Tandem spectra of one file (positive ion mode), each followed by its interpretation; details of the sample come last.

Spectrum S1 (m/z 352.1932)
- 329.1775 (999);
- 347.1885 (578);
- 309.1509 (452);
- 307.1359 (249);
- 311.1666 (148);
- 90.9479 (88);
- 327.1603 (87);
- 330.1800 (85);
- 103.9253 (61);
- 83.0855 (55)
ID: Neutral losses: C2H7N to 307.1359. Low-mass fragments fit 83.0855 C6H11+. Eluted at 8.2 min.

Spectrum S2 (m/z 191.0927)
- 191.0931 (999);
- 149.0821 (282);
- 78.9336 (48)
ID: Ion C9H11N4O+, likely [M+H]+ of C9H10N4O; structure open. This scan alone may not settle the call. Eluted at 9.5 min.
Peaks: 191.0931 C9H11N4O+ precursor | 149.0821 C7H9N4+

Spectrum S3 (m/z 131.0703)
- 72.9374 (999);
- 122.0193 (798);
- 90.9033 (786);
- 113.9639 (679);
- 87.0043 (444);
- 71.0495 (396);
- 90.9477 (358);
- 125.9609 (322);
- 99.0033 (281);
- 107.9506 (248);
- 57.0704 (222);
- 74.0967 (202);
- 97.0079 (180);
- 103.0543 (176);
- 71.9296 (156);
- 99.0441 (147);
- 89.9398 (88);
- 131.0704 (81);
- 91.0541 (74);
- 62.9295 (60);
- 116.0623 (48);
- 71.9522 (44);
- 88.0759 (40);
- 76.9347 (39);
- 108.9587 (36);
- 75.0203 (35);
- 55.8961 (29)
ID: Ion C6H11O3+, likely [M+H]+ of C6H10O3; structure open. Much of the strong signal is not assigned to this ion. Eluted at 5.1 min.

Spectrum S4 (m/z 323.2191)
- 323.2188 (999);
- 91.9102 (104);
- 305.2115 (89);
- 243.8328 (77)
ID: Best ion formula, uncertain: C17H32NaO4+. This ion alone may not settle the call. Eluted at 5.2 min.

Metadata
Organism or sample type: Homo sapiens
MS platform: Q Exactive
Study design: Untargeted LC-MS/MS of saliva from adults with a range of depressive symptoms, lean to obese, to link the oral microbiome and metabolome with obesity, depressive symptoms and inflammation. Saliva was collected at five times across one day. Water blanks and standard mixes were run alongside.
Extract: 80% methanol
Material: saliva
Time: 10:00 h
Study: SEED - Saliva Dataset
MassIVE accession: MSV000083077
